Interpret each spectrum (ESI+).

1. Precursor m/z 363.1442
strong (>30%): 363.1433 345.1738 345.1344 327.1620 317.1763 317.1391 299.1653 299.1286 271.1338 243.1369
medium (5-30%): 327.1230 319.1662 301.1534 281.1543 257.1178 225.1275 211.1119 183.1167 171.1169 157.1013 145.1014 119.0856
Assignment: Likely formula C19H22O7 ([M+H]+, ion C19H23O7+). Retention 5.5 min.
Possible structures for C19H22O7 [M+H]+ (probability): 21% Nagilactone C, CC(C)c1oc(=O)cc2c1C(O)C1OC(=O)C3(C)C(O)C4OC4C2(C)C13 | 79% none of these
Peaks: 119.0856 C9H11+ | 157.1013 C12H13+ | 171.1169 C13H15+ | 183.1167 C14H15+ | 211.1119 C15H15O+ | 225.1275 C16H17O+ | 257.1178 C16H17O3+ | 271.1338 C17H19O3+ (loss of C2H4O4) | 299.1286 C18H19O4+ (loss of CH2O2 + H2O) | 317.1391 C18H21O5+ (loss of CH2O2) | 327.1230 C19H19O5+ (loss of 2 H2O) | 345.1344 C19H21O6+ (loss of H2O) | 363.1433 precursor

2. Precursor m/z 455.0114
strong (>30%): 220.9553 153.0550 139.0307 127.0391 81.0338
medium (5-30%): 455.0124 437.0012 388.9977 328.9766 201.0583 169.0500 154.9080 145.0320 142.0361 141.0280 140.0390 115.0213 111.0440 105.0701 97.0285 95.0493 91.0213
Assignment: Neutral losses: H2O to 437.0012. Fragments with one fitting formula: 169.0500 C8H9O4+, 153.0550 C8H9O3+, 127.0391 C6H7O3+, 111.0440 C6H7O2+, 105.0701 C8H9+, 97.0285 C5H5O2+, 95.0493 C6H7O+, 81.0338 C5H5O+. Formula: undetermined. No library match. Retention 5.5 min.

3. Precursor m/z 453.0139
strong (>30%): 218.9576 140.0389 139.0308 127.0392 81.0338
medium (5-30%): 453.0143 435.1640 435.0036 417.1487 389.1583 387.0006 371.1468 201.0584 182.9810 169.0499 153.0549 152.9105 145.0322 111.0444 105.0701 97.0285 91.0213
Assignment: Neutral losses: H2O to 435.0036. Fragments with one fitting formula: 169.0499 C8H9O4+, 153.0549 C8H9O3+, 127.0392 C6H7O3+, 111.0444 C6H7O2+, 105.0701 C8H9+, 97.0285 C5H5O2+, 81.0338 C5H5O+. Formula: undetermined. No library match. Retention 5.5 min.

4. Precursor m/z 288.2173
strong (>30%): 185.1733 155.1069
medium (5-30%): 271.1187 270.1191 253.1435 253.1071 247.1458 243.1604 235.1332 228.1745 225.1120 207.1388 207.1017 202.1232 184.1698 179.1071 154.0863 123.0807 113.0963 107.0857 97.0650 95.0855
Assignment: Best ion formula, uncertain: C15H30NO4+. A better scan would help confirm this. Retention 5.5 min.
Peaks: 95.0855 C7H11+ | 97.0650 C6H9O+ | 107.0857 C8H11+ | 113.0963 C7H13O+ | 123.0807 C8H11O+ | 154.0863 C8H12NO2+ | 155.1069 C9H15O2+ | 184.1698 C11H22NO+ | 207.1388 C13H19O2+ (loss of C2H11NO2)

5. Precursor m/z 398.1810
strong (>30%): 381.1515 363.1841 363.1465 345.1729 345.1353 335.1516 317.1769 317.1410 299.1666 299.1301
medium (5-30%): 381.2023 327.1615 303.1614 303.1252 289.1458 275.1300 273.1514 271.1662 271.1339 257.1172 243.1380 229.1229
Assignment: Composition C19H28NO8+; not identified further. A better scan would help confirm this. Retention 5.7 min.

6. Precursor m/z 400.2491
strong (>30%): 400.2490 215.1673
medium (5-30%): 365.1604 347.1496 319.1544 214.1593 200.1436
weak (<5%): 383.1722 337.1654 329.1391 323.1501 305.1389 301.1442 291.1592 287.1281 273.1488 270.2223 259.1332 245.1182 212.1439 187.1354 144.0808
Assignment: Best ion formula, uncertain: C24H34NO4+. Retention 5.8 min.
Peaks: 144.0808 C10H10N+ | 200.1436 C14H18N+ | 212.1439 C15H18N+ | 214.1593 C15H20N+ | 215.1673 C15H21N+• | 245.1182 C15H17O3+ | 259.1332 C16H19O3+ | 270.2223 C19H28N+ | 273.1488 C17H21O3+ | 287.1281 C17H19O4+ | 291.1592 C17H23O4+ | 301.1442 C18H21O4+ (loss of C6H13N) | 400.2490 precursor

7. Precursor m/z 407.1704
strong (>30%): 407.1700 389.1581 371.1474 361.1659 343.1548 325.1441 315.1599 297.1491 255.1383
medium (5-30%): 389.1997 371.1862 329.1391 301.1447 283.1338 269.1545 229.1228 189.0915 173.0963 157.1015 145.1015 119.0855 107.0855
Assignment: Likely formula C21H26O8 ([M+H]+, ion C21H27O8+). Retention 5.8 min.
Peaks: 107.0855 C8H11+ | 119.0855 C9H11+ | 157.1015 C12H13+ | 173.0963 C12H13O+ | 189.0915 C12H13O2+ | 229.1228 C15H17O2+ | 255.1383 C17H19O2+ | 269.1545 C18H21O2+ | 283.1338 C18H19O3+ | 297.1491 C19H21O3+ | 301.1447 C18H21O4+ | 315.1599 C19H23O4+ (loss of C2H4O4) | 325.1441 C20H21O4+ (loss of CH6O4) | 329.1391 C19H21O5+ (loss of C2H6O3) | 343.1548 C20H23O5+ (loss of CH2O2 + H2O) | 361.1659 C20H25O6+ (loss of CH2O2) | 407.1700 precursor

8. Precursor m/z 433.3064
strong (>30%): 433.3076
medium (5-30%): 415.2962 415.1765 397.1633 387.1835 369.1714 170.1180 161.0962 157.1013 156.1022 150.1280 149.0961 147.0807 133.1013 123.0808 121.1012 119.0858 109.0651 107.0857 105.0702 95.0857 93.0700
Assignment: Likely formula C25H40N2O4 ([M+H]+, ion C25H41N2O4+). Retention 5.8 min.
Peaks: 93.0700 C7H9+ | 95.0857 C7H11+ | 105.0702 C8H9+ | 107.0857 C8H11+ | 109.0651 C7H9O+ | 119.0858 C9H11+ | 121.1012 C9H13+ | 123.0808 C8H11O+ | 147.0807 C10H11O+ | 149.0961 C10H13O+ | 150.1280 C10H16N+ | 156.1022 C8H14NO2+ | 157.1013 C12H13+ | 161.0962 C11H13O+ | 170.1180 C9H16NO2+ | 415.2962 C25H39N2O3+ (loss of H2O) | 433.3076 precursor

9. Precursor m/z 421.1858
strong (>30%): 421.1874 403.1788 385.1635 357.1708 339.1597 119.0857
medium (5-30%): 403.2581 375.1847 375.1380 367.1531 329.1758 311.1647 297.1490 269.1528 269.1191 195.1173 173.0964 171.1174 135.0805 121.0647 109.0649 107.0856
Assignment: Likely formula C22H28O8 ([M+H]+, ion C22H29O8+). Retention 5.8 min.
Peaks: 107.0856 C8H11+ | 109.0649 C7H9O+ | 119.0857 C9H11+ | 121.0647 C8H9O+ | 135.0805 C9H11O+ | 171.1174 C13H15+ | 173.0964 C12H13O+ | 195.1173 C15H15+ | 297.1490 C19H21O3+ | 311.1647 C20H23O3+ | 329.1758 C20H25O4+ (loss of C2H4O4) | 339.1597 C21H23O4+ (loss of CH6O4) | 357.1708 C21H25O5+ (loss of CH2O2 + H2O) | 421.1874 precursor

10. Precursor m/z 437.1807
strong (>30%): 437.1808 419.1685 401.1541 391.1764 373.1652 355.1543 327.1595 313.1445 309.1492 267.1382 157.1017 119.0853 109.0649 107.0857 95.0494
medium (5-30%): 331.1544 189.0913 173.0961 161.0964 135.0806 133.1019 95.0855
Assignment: Likely formula C22H28O9 ([M+H]+, ion C22H29O9+). Retention 5.9 min.
Peaks: 95.0494 C6H7O+ | 95.0855 C7H11+ | 107.0857 C8H11+ | 109.0649 C7H9O+ | 119.0853 C9H11+ | 135.0806 C9H11O+ | 157.1017 C12H13+ | 161.0964 C11H13O+ | 173.0961 C12H13O+ | 189.0913 C12H13O2+ | 267.1382 C18H19O2+ | 309.1492 C20H21O3+ | 313.1445 C19H21O4+ | 327.1595 C20H23O4+ | 331.1544 C19H23O5+ | 355.1543 C21H23O5+ (loss of CH6O4) | 373.1652 C21H25O6+ (loss of CH2O2 + H2O) | 391.1764 C21H27O7+ (loss of CH2O2) | 437.1808 precursor

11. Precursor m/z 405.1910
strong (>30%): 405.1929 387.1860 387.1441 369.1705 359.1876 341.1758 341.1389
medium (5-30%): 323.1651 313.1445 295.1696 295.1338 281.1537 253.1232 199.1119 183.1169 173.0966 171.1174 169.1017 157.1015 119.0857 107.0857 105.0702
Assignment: Likely formula C22H28O7 ([M+H]+, ion C22H29O7+). Retention 5.9 min.
Peaks: 105.0702 C8H9+ | 107.0857 C8H11+ | 119.0857 C9H11+ | 157.1015 C12H13+ | 169.1017 C13H13+ | 171.1174 C13H15+ | 173.0966 C12H13O+ | 183.1169 C14H15+ | 199.1119 C14H15O+ | 253.1232 C17H17O2+ | 281.1537 C19H21O2+ | 295.1338 C19H19O3+ | 295.1696 C20H23O2+ | 313.1445 C19H21O4+ (loss of C3H8O3) | 323.1651 C21H23O3+ (loss of CH6O4) | 341.1389 C20H21O5+ (loss of C2H8O2) | 341.1758 C21H25O4+ (loss of CH2O2 + H2O) | 369.1705 C22H25O5+ (loss of 2 H2O) | 405.1929 precursor

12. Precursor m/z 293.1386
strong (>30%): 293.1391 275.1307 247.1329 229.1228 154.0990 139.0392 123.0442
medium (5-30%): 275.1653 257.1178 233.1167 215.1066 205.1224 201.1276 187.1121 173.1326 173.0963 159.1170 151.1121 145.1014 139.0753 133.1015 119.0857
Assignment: Composition C16H21O5+; not identified further. Retention 5.9 min.
Peaks: 119.0857 C9H11+ | 123.0442 C7H7O2+ | 139.0392 C7H7O3+ | 139.0753 C8H11O2+ | 151.1121 C10H15O+ | 159.1170 C12H15+ | 173.0963 C12H13O+ | 173.1326 C13H17+ | 187.1121 C13H15O+ | 201.1276 C14H17O+ (loss of C2H4O4) | 205.1224 C13H17O2+ (loss of C3H4O3) | 215.1066 C14H15O2+ (loss of C2H6O3) | 229.1228 C15H17O2+ (loss of CH2O2 + H2O) | 233.1167 C14H17O3+ (loss of C2H4O2) | 247.1329 C15H19O3+ (loss of CH2O2) | 257.1178 C16H17O3+ (loss of 2 H2O) | 293.1391 precursor

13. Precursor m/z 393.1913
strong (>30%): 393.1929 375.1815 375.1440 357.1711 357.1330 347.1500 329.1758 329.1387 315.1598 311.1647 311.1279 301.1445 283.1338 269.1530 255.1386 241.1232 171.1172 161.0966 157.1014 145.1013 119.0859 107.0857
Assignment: Likely formula C21H28O7 ([M+H]+, ion C21H29O7+). Likely class: Prenol lipids. Retention 5.9 min.
Peaks: 107.0857 C8H11+ | 119.0859 C9H11+ | 157.1014 C12H13+ | 161.0966 C11H13O+ | 171.1172 C13H15+ | 241.1232 C16H17O2+ | 255.1386 C17H19O2+ | 269.1530 C18H21O2+ | 283.1338 C18H19O3+ | 301.1445 C18H21O4+ (loss of C3H8O3) | 311.1279 C19H19O4+ (loss of C2H10O3) | 311.1647 C20H23O3+ (loss of CH6O4) | 315.1598 C19H23O4+ (loss of C2H6O3) | 329.1387 C19H21O5+ (loss of C2H8O2) | 329.1758 C20H25O4+ (loss of CH2O2 + H2O) | 347.1500 C19H23O6+ (loss of C2H6O) | 357.1711 C21H25O5+ (loss of 2 H2O) | 375.1815 C21H27O6+ (loss of H2O) | 393.1929 precursor

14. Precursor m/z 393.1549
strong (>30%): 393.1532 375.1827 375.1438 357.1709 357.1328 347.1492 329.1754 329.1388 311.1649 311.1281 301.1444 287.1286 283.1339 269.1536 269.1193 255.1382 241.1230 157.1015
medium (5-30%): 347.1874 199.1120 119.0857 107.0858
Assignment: Best ion formula, uncertain: C20H25O8+. Retention 5.9 min.
Peaks: 107.0858 C8H11+ | 119.0857 C9H11+ | 157.1015 C12H13+ | 199.1120 C14H15O+ | 241.1230 C16H17O2+ | 255.1382 C17H19O2+ | 269.1536 C18H21O2+ | 283.1339 C18H19O3+ | 287.1286 C17H19O4+ | 301.1444 C18H21O4+ (loss of C2H4O4) | 311.1281 C19H19O4+ (loss of CH6O4) | 329.1388 C19H21O5+ (loss of CH2O2 + H2O) | 347.1492 C19H23O6+ (loss of CH2O2) | 357.1328 C20H21O6+ (loss of 2 H2O) | 375.1438 C20H23O7+ (loss of H2O) | 393.1532 precursor

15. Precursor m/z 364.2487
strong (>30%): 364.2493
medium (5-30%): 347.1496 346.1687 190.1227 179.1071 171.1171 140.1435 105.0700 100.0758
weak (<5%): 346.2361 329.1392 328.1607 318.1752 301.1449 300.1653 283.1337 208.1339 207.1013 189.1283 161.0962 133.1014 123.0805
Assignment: Best ion formula, uncertain: C21H34NO4+. Retention 6.1 min.
Peaks: 100.0758 C5H10NO+ | 105.0700 C8H9+ | 123.0805 C8H11O+ | 140.1435 C9H18N+ | 161.0962 C11H13O+ | 171.1171 C13H15+ | 179.1071 C11H15O2+ | 189.1283 C13H17O+ | 190.1227 C12H16NO+ | 207.1013 C12H15O3+ | 208.1339 C12H18NO2+ | 364.2493 precursor

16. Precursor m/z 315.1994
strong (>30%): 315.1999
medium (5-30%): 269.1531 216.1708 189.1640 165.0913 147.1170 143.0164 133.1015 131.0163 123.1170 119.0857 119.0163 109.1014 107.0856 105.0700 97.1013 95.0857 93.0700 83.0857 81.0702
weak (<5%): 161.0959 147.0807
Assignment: Fragments with one fitting formula: 123.1170 C9H15+, 109.1014 C8H13+, 107.0856 C8H11+, 105.0700 C8H9+, 97.1013 C7H13+, 95.0857 C7H11+, 93.0700 C7H9+, 83.0857 C6H11+, 81.0702 C6H9+. Candidate ion formulas, none certain: C17H31O3S+ (91% of fragment height). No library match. Retention 6.2 min.

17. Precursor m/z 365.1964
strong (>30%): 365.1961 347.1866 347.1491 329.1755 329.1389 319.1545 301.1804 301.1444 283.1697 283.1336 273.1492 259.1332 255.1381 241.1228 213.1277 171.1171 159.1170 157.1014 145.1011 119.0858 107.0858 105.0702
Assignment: Likely formula C20H28O6 ([M+H]+, ion C20H29O6+). Retention 6.2 min.
Peaks: 105.0702 C8H9+ | 107.0858 C8H11+ | 119.0858 C9H11+ | 157.1014 C12H13+ | 159.1170 C12H15+ | 171.1171 C13H15+ | 213.1277 C15H17O+ | 255.1381 C17H19O2+ | 259.1332 C16H19O3+ | 273.1492 C17H21O3+ (loss of C3H8O3) | 283.1336 C18H19O3+ (loss of C2H10O3) | 283.1697 C19H23O2+ (loss of CH6O4) | 301.1444 C18H21O4+ (loss of C2H8O2) | 301.1804 C19H25O3+ (loss of CH2O2 + H2O) | 319.1545 C18H23O5+ (loss of C2H6O) | 329.1755 C20H25O4+ (loss of 2 H2O) | 347.1866 C20H27O5+ (loss of H2O) | 365.1961 precursor

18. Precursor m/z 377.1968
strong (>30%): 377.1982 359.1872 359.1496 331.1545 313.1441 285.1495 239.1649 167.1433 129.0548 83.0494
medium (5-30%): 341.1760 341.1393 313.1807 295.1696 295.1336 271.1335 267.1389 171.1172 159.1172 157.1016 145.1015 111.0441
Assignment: Likely formula C21H28O6 ([M+H]+, ion C21H29O6+). Retention 6.2 min.
Peaks: 83.0494 C5H7O+ | 111.0441 C6H7O2+ | 129.0548 C6H9O3+ | 157.1016 C12H13+ | 159.1172 C12H15+ | 167.1433 C11H19O+ | 171.1172 C13H15+ | 239.1649 C14H23O3+ | 267.1389 C18H19O2+ | 271.1335 C17H19O3+ | 285.1495 C18H21O3+ (loss of C3H8O3) | 295.1336 C19H19O3+ (loss of C2H10O3) | 295.1696 C20H23O2+ (loss of CH6O4) | 313.1441 C19H21O4+ (loss of C2H8O2) | 313.1807 C20H25O3+ (loss of CH2O2 + H2O) | 331.1545 C19H23O5+ (loss of C2H6O) | 341.1760 C21H25O4+ (loss of 2 H2O) | 377.1982 precursor

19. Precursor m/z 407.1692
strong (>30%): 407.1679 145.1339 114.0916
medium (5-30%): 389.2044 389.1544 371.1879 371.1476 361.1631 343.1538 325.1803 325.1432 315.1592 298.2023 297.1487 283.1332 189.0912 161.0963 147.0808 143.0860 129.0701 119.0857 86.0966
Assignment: Reads as metal adduct ion. Retention 6.2 min.

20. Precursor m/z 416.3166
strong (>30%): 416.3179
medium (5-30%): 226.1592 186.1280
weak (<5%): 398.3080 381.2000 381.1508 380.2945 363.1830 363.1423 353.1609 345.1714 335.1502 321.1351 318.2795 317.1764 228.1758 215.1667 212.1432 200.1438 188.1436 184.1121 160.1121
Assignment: Likely formula C26H41NO3 ([M+H]+, ion C26H42NO3+). Retention 6.3 min.
Peaks: 160.1121 C11H14N+ | 184.1121 C13H14N+ | 186.1280 C13H16N+ | 188.1436 C13H18N+ | 200.1438 C14H18N+ | 212.1432 C15H18N+ | 226.1592 C16H20N+ | 228.1758 C16H22N+ | 318.2795 C21H36NO+ (loss of C5H6O2) | 380.2945 C26H38NO+ (loss of 2 H2O) | 416.3179 precursor

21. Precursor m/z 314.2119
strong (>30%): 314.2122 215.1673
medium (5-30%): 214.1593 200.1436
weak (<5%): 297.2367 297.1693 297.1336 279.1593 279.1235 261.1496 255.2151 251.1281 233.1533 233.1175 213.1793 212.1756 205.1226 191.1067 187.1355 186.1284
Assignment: Likely formula C20H27NO2 ([M+H]+, ion C20H28NO2+). Retention 6.3 min.
Peaks: 200.1436 C14H18N+ | 214.1593 C15H20N+ | 215.1673 C15H21N+• | 314.2122 precursor

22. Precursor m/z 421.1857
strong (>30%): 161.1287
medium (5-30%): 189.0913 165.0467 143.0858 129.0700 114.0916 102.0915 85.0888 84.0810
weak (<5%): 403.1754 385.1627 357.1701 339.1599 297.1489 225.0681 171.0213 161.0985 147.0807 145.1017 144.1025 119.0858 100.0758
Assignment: Fragments with one fitting formula: 161.1287 C7H17N2O2+, 143.0858 C11H11+, 129.0700 C10H9+, 114.0916 C6H12NO+, 102.0915 C5H12NO+, 84.0810 C5H10N+. Commonly read as 84.0810 (lysine or pipecolate immonium), though other structures fit. Formula: undetermined. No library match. Retention 6.3 min.

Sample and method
Source given for the study: environmental samples
Mass spectrometer: Q Exactive
Method: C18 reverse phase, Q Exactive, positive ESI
Extract: solid phase extraction (PPL), methanol
Material: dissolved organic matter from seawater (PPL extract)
Data set: Lab ETNP 2017 and 2018
